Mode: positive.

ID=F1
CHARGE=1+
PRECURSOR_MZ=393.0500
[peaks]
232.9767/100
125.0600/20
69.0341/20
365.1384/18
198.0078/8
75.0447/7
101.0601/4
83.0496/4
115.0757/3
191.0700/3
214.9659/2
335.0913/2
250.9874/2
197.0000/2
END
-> Likely formula C16H18Cl2O7 ([M+H]+, ion C16H19Cl2O7+). Observed at 9.8 min.
Chance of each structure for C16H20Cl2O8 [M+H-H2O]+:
  CCc1c(Cl)c(O)c(Cl)c(O)c1C(=O)OC1C(C)OC(O)C(OC)C1O (0.09)
  CCc1c(Cl)c(O)c(Cl)c(O)c1C(=O)OC1C(O)C(C)OC(O)C1OC (0.05)
  something else (0.86)
Peaks:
  m/z 232.9767 C9H7Cl2O3+
  m/z 125.0600 C7H9O2+
  m/z 101.0601 C5H9O2+
  m/z 83.0496 C5H7O+
  m/z 75.0447 C3H7O2+
  m/z 69.0341 C4H5O+

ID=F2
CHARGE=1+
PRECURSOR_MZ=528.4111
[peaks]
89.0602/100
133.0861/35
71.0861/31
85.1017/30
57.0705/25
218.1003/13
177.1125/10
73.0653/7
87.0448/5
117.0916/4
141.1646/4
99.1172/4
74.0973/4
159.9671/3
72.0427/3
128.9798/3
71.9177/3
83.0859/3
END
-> [M+NH4]+ of C26H54O9; probably CCCCCCCCCCOCCOCCOCCOCCOCCOCCOCCOCCO or a near isomer. Class: Organooxygen compounds. Observed at 9.9 min.
Chance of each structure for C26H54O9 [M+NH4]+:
  CCCCCCCCCCOCCOCCOCCOCCOCCOCCOCCOCCO (0.70)
  something else (0.30)
Peaks:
  m/z 177.1125 C8H17O4+
  m/z 141.1646 C10H21+
  m/z 133.0861 C6H13O3+
  m/z 117.0916 C6H13O2+
  m/z 89.0602 C4H9O2+
  m/z 87.0448 C4H7O2+
  m/z 85.1017 C6H13+
  m/z 73.0653 C4H9O+
  m/z 71.0861 C5H11+
  m/z 57.0705 C4H9+

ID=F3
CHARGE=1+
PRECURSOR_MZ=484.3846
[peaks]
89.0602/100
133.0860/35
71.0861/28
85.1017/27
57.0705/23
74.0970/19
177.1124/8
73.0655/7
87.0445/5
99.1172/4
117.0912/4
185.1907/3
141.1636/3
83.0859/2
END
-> Tentatively CCCCCCCCCCOCCOCCOCCOCCOCCOCCOCCO or a related isomer (C24H50O8, [M+NH4]+). Class: Organooxygen compounds. Observed at 9.9 min.
Chance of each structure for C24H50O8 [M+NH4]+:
  CCCCCCCCCCOCCOCCOCCOCCOCCOCCOCCO (0.66)
  something else (0.34)
Peaks:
  m/z 177.1124 C8H17O4+
  m/z 133.0860 C6H13O3+
  m/z 99.1172 C7H15+
  m/z 89.0602 C4H9O2+
  m/z 87.0445 C4H7O2+
  m/z 85.1017 C6H13+
  m/z 73.0655 C4H9O+
  m/z 71.0861 C5H11+
  m/z 57.0705 C4H9+

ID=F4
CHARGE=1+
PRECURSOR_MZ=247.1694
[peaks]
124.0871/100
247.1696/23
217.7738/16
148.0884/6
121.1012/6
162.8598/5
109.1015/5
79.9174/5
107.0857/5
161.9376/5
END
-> The ion at 124.0871 would be the monomer if this is a proton-bound dimer. Small ions: 121.1012 C9H13+. Observed at 9.9 min.

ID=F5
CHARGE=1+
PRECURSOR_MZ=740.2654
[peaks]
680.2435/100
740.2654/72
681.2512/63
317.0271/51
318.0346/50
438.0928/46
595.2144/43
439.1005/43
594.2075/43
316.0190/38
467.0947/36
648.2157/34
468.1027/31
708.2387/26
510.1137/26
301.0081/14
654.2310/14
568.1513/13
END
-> Losses from the precursor: CH4O to 708.2387, C2H4O2 to 680.2435, C6H10O4 to 594.2075. Observed at 10.0 min.

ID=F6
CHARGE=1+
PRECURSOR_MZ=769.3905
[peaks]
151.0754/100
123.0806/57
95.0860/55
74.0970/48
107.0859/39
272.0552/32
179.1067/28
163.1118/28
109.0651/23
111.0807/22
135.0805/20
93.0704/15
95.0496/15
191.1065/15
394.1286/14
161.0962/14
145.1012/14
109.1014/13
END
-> Tentatively CCCNCc1c2c(O)c3c(O)c(C)c4c(c3c1O)C(=O)C(C)(OC=CC(OC)C(C)C(OC(C)=O)C(C)C(O)C(C)C(O)C(C)C=CC=C(C)C(=O)N2)O4 or a related isomer (C41H56N2O12, [M+H]+). Observed at 10.0 min.
Chance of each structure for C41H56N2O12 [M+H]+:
  CCN(CC)C(=O)COc1cc2c(O)c3c(O)c(C)c4c(c13)C(=O)C(C)(OC=CC(OC)C(C)C(O)C(C)C(O)C(C)C(O)C(C)C=CC=C(C)C(=O)N2)O4 (0.29)
  CCCNCc1c2c(O)c3c(O)c(C)c4c(c3c1O)C(=O)C(C)(OC=CC(OC)C(C)C(OC(C)=O)C(C)C(O)C(C)C(O)C(C)C=CC=C(C)C(=O)N2)O4 (0.07)
  something else (0.64)
Peaks:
  m/z 394.1286 C22H20NO6+
  m/z 272.0552 C14H10NO5+
  m/z 191.1065 C12H15O2+
  m/z 179.1067 C11H15O2+
  m/z 163.1118 C11H15O+
  m/z 161.0962 C11H13O+
  m/z 151.0754 C9H11O2+
  m/z 145.1012 C11H13+
  m/z 135.0805 C9H11O+
  m/z 123.0806 C8H11O+
  m/z 111.0807 C7H11O+
  m/z 109.1014 C8H13+
  m/z 109.0651 C7H9O+
  m/z 107.0859 C8H11+
  m/z 95.0860 C7H11+
  m/z 95.0496 C6H7O+
  m/z 93.0704 C7H9+
  m/z 74.0970 C4H12N+

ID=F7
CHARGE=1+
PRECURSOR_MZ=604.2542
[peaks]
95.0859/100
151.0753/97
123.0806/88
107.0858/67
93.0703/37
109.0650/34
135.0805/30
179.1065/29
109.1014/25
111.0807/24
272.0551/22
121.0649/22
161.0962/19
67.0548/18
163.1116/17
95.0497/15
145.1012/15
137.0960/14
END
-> Tentative composition C34H38NO9+. Observed at 10.0 min.
Chance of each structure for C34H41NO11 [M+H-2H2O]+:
  Demethyl-desacetyl-rifamycin S, CC1=CC=CC(C)C(O)C(C)C(O)C(C)C(O)C(C)C(O)C=COC2(C)Oc3c(C)c(O)c4c(c3C2=O)C(=O)C=C(NC1=O)C4=O (0.10)
  something else (0.90)
Peaks:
  m/z 272.0551 C14H10NO5+
  m/z 179.1065 C11H15O2+
  m/z 163.1116 C11H15O+
  m/z 161.0962 C11H13O+
  m/z 151.0753 C9H11O2+
  m/z 145.1012 C11H13+
  m/z 137.0960 C9H13O+
  m/z 135.0805 C9H11O+
  m/z 123.0806 C8H11O+
  m/z 121.0649 C8H9O+
  m/z 111.0807 C7H11O+
  m/z 109.1014 C8H13+
  m/z 109.0650 C7H9O+
  m/z 107.0858 C8H11+
  m/z 95.0859 C7H11+
  m/z 95.0497 C6H7O+
  m/z 93.0703 C7H9+
  m/z 67.0548 C5H7+

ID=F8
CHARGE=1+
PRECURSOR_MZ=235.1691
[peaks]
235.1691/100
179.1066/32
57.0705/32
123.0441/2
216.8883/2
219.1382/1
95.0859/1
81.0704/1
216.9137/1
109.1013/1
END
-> Tentatively 3,5-Ditert-butyl-4-hydroxybenzaldehyde, CC(C)(C)c1cc(C=O)cc(C(C)(C)C)c1O (C15H22O2, [M+H]+). Observed at 10.0 min.
Chance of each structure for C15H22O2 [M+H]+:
  3,5-Ditert-butyl-4-hydroxybenzaldehyde, CC(C)(C)c1cc(C=O)cc(C(C)(C)C)c1O (0.59)
  3,5-Di-tert-butylsalicylaldehyde, CC(C)(C)c1cc(C=O)c(O)c(C(C)(C)C)c1 (0.06)
  something else (0.35)
Peaks:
  m/z 235.1691 C15H23O2+ (precursor)
  m/z 179.1066 C11H15O2+
  m/z 123.0441 C7H7O2+
  m/z 57.0705 C4H9+

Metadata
Acquired on: Q Exactive HF
Preparation in this study: Natural product standards at 5 ug/mL; DDA LC-MS/MS on Q Exactive HF with stepped normalized collision energy 20-30-40.
Sample metadata: material: natural product standards; dose: 5 ug/mL; run type: standard; method: DDA, stepped NCE 20-30-40, Q Exactive HF
Data set: CMFI Mass Spec Seminar Test Data
